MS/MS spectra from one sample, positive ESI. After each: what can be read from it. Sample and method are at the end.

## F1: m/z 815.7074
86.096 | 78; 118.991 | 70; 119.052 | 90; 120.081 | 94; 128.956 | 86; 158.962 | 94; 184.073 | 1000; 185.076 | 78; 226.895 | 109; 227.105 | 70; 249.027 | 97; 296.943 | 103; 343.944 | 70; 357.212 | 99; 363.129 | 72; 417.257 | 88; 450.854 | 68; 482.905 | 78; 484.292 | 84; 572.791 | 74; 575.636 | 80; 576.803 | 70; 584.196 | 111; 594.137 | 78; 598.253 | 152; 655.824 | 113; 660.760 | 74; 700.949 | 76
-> Small ions: 120.081 C8H10N+, 86.096 C5H12N+. Retention 330 s.

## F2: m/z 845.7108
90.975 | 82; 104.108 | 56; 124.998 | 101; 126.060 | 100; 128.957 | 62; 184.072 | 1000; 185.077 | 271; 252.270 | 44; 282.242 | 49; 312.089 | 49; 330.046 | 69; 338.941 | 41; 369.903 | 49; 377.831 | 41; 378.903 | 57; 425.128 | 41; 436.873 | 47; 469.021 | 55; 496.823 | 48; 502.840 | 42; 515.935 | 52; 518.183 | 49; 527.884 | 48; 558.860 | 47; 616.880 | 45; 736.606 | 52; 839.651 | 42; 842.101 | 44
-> Ion formula probably C48H98N2O7P+. Class: Glycerophospholipids. (p = 0.76). Retention 377 s.

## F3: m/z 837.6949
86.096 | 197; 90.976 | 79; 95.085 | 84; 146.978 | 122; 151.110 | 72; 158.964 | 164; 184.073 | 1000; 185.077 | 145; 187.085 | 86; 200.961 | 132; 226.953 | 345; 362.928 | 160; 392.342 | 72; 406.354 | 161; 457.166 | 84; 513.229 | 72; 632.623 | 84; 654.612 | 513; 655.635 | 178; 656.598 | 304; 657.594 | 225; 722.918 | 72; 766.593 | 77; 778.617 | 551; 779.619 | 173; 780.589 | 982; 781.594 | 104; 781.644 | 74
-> Precursor loses C3H9N to 778.617. Small ions: 95.085 C7H11+, 86.096 C5H12N+. Retention 387 s.

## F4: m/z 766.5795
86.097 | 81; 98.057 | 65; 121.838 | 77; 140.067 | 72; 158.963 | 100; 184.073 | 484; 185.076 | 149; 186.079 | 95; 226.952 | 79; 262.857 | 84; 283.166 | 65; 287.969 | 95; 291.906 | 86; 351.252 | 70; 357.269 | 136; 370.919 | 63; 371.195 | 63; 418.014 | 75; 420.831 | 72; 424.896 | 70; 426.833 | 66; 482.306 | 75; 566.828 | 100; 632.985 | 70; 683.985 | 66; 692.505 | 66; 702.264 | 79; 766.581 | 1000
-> Small ions: 86.097 C5H12N+. Retention 392 s.

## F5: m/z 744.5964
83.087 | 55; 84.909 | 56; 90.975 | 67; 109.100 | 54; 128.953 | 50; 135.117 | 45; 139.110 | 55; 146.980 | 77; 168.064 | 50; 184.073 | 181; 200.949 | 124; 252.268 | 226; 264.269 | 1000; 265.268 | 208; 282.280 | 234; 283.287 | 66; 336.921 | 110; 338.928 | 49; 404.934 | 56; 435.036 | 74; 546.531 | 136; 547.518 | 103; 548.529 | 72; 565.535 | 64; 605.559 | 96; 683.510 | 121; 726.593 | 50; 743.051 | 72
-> Probably HexCer 36:1;O3, C42H81NO9, as [M+H]+. (p = 0.76). Retention 394 s.

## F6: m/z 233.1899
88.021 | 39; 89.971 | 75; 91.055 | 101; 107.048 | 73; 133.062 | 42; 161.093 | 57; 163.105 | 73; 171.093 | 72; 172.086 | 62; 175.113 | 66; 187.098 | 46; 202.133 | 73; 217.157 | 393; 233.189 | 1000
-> Ion formula probably C16H25O+. (p = 0.85). Retention 397 s.

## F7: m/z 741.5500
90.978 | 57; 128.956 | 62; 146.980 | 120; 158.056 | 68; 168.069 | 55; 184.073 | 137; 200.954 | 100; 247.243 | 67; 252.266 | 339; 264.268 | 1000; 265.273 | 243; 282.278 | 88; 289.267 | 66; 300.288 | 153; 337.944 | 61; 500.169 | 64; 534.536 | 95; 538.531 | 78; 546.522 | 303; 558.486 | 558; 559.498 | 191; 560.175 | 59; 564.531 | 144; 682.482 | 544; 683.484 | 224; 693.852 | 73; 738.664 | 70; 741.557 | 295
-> Likely formula C39H79N2O7P ([M+Na]+, ion C39H79N2NaO7P+). Class: Sphingolipids. A better scan would help confirm this. (p = 0.85). Retention 402 s.

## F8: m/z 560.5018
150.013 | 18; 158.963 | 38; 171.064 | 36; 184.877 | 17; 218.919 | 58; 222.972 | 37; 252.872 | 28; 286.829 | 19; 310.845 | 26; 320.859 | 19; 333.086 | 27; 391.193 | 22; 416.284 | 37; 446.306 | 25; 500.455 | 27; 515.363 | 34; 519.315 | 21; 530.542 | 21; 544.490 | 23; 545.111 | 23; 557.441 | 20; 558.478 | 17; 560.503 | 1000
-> The ion is C34H67NNaO3+. Another ion of the same compound would help confirm this. Retention 404 s.

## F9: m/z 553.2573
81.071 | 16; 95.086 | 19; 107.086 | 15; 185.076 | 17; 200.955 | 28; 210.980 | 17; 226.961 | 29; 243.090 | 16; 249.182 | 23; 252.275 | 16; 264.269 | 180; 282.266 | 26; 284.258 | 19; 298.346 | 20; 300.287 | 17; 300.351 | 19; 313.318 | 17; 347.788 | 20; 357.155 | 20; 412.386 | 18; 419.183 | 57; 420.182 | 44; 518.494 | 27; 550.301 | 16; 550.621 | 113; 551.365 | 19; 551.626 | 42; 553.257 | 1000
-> Small ions: 107.086 C8H11+, 95.086 C7H11+, 81.071 C6H9+. Retention 415 s.

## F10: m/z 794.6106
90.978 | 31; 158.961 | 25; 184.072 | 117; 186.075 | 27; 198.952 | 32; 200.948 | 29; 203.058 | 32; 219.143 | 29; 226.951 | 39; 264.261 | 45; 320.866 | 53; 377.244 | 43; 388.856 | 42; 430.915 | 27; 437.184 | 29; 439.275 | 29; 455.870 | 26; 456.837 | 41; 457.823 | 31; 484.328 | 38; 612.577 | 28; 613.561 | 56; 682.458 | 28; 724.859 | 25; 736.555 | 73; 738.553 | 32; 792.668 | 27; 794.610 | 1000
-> Ion formula probably C46H85NO7P+. A better scan would help confirm this. Retention 418 s.

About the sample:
Sample origin: Selenomonas noxia
Acquired on: maXis
This injection: strain: Selenomonas noxia F0398; extract: methanol; method: polar C18 reverse phase, positive ESI, maXis Q-ToF; material: bacterial culture; time: 72 h anaerobic incubation; medium: fecal culture medium with bile salts
Study: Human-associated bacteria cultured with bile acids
